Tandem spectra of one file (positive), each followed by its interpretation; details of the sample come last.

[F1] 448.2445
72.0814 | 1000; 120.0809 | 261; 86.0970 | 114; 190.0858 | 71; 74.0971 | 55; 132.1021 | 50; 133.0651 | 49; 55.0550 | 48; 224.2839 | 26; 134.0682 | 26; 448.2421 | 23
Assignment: C23H34N3O6+; most likely C23H33N3O6 as [M+H]+. No structure assigned. A better scan would help confirm this. Retention 4.3 min.
Peak formulas, by exact mass: m/z 55.0550 C4H7+; m/z 72.0814 C4H10N+; m/z 74.0971 C4H12N+; m/z 86.0970 C5H12N+; m/z 120.0809 C8H10N+; m/z 132.1021 C6H14NO2+; m/z 133.0651 C9H9O+; m/z 190.0858 C11H12NO2+; m/z 448.2421 C23H34N3O6+ (precursor)

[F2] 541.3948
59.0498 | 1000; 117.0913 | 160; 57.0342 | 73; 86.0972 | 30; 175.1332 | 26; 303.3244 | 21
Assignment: [M+H]+ of C27H56O10, probably PPG (9), CC(O)COC(C)COC(C)COC(C)COC(C)COC(C)COC(C)COC(C)COC(C)CO. Likely class: Organooxygen compounds. Retention 4.3 min.
Chance of each structure for C27H56O10 [M+H]+: PPG (9), CC(O)COC(C)COC(C)COC(C)COC(C)COC(C)COC(C)COC(C)COC(C)CO (0.71); other (0.29)
Peak formulas, by exact mass: m/z 57.0342 C3H5O+; m/z 59.0498 C3H7O+; m/z 117.0913 C6H13O2+

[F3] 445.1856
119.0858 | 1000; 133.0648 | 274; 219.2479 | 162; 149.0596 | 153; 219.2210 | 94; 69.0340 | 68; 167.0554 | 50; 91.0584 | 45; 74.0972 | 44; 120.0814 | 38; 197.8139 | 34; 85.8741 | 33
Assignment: C24H29O8+; most likely C24H28O8 as [M+H]+. No structure assigned. Retention 4.4 min.
Peak formulas, by exact mass: m/z 69.0340 C4H5O+; m/z 119.0858 C9H11+; m/z 133.0648 C9H9O+; m/z 149.0596 C9H9O2+; m/z 167.0554 C5H11O6+

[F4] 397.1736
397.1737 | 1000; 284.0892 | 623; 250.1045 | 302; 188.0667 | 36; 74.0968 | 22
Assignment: Tentative composition C20H26N2NaO5+. A better scan would help confirm this. Retention 4.4 min.
Peak formulas, by exact mass: m/z 284.0892 C14H15NNaO4+; m/z 397.1737 C20H26N2NaO5+ (precursor)

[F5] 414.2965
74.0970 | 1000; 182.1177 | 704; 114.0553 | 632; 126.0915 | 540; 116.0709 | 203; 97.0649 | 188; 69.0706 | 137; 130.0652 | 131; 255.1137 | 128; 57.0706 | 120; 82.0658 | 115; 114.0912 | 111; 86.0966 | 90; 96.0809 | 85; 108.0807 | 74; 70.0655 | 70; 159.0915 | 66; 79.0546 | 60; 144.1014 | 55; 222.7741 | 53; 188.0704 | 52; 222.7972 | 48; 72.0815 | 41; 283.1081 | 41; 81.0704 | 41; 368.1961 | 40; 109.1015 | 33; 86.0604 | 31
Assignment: Ranked ion formulas (unconfirmed): C21H40N3O5+, score 0.51. Top candidate: [M+H]+ of C21H39N3O5. If C21H40N3O5+: fragment formulas: 188.0704 C11H10NO2+, 182.1177 C10H16NO2+, 159.0915 C10H11N2+, 144.1014 C7H14NO2+, 130.0652 C9H8N+, 126.0915 C7H12NO+, 116.0709 C5H10NO2+, 114.0912 C6H12NO+, 114.0553 C5H8NO2+, 108.0807 C7H10N+, 97.0649 C6H9O+, 96.0809 C6H10N+, 86.0966 C5H12N+, 82.0658 C5H8N+, 81.0704 C6H9+, 79.0546 C6H7+, 74.0970 C4H12N+, 72.0815 C4H10N+, 70.0655 C4H8N+, 69.0706 C5H9+, 57.0706 C4H9+. Retention 4.4 min.

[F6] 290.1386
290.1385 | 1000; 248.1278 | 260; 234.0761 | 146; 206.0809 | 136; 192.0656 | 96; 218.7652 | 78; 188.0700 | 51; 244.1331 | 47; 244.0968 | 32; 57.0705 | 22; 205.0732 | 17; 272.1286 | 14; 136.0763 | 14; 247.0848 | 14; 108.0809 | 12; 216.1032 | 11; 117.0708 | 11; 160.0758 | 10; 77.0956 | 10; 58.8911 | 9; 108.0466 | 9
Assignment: C16H20NO4+; most likely C16H19NO4 as [M+H]+. No structure assigned. Retention 4.4 min.
Peak formulas, by exact mass: m/z 57.0705 C4H9+; m/z 108.0809 C7H10N+; m/z 117.0708 C9H9+; m/z 136.0763 C8H10NO+; m/z 192.0656 C10H10NO3+; m/z 206.0809 C11H12NO3+; m/z 216.1032 C13H14NO2+; m/z 234.0761 C12H12NO4+; m/z 244.0968 C14H14NO3+; m/z 244.1331 C15H18NO2+; m/z 248.1278 C14H18NO3+; m/z 272.1286 C16H18NO3+; m/z 290.1385 C16H20NO4+ (precursor)

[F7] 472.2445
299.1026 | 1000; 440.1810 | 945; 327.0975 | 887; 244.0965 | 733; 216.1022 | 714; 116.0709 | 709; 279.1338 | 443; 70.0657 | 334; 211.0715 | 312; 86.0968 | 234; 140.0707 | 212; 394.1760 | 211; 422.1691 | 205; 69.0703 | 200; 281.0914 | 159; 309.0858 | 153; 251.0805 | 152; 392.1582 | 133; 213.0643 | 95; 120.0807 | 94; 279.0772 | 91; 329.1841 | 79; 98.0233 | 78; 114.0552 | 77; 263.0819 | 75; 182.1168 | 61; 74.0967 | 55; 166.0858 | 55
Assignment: Tentative composition C25H34N3O6+. Retention 4.4 min.
Chance of each structure for C25H30N2O6 [M+NH4]+: Fmoc-Orn(Boc)-OH, CC(C)(C)OC(=O)NCCCC(NC(=O)OCC1c2ccccc2-c2ccccc21)C(=O)O (0.07); Boc-Orn(Fmoc)-OH, CC(C)(C)OC(=O)NC(CCCNC(=O)OCC1c2ccccc2-c2ccccc21)C(=O)O (0.03); other (0.90)
Peak formulas, by exact mass: m/z 69.0703 C5H9+; m/z 70.0657 C4H8N+; m/z 74.0967 C4H12N+; m/z 86.0968 C5H12N+; m/z 98.0233 C4H4NO2+; m/z 114.0552 C5H8NO2+; m/z 116.0709 C5H10NO2+; m/z 120.0807 C8H10N+; m/z 140.0707 C7H10NO2+; m/z 166.0858 C9H12NO2+; m/z 211.0715 C9H11N2O4+; m/z 216.1022 C13H14NO2+; m/z 244.0965 C14H14NO3+; m/z 279.1338 C14H19N2O4+; m/z 299.1026 C16H15N2O4+; m/z 327.0975 C17H15N2O5+; m/z 394.1760 C22H24N3O4+

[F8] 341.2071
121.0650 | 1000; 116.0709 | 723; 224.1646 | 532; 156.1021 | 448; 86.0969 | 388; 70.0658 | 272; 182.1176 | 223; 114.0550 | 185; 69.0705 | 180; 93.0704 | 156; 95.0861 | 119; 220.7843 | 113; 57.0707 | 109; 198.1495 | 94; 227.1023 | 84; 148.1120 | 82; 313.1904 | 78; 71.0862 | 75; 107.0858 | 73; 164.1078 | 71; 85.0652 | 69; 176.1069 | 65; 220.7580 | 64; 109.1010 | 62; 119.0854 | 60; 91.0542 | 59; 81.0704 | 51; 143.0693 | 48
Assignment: C17H29N2O5+; most likely C17H28N2O5 as [M+H]+. No structure assigned. Retention 4.4 min.
Peak formulas, by exact mass: m/z 57.0707 C4H9+; m/z 69.0705 C5H9+; m/z 70.0658 C4H8N+; m/z 71.0862 C5H11+; m/z 81.0704 C6H9+; m/z 85.0652 C5H9O+; m/z 86.0969 C5H12N+; m/z 91.0542 C7H7+; m/z 93.0704 C7H9+; m/z 95.0861 C7H11+; m/z 107.0858 C8H11+; m/z 109.1010 C8H13+; m/z 114.0550 C5H8NO2+; m/z 116.0709 C5H10NO2+; m/z 119.0854 C9H11+; m/z 121.0650 C8H9O+; m/z 148.1120 C10H14N+; m/z 156.1021 C8H14NO2+; m/z 164.1078 C10H14NO+; m/z 176.1069 C11H14NO+; m/z 182.1176 C10H16NO2+; m/z 198.1495 C11H20NO2+; m/z 224.1646 C13H22NO2+; m/z 227.1023 C10H15N2O4+

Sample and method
The study covers: Botrytis cinerea, Bacillus subtilis
Mass spectrometer: Q Exactive HF
Method: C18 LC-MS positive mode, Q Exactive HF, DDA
Study: Botrytis-Bacillus - Interaction
Keywords: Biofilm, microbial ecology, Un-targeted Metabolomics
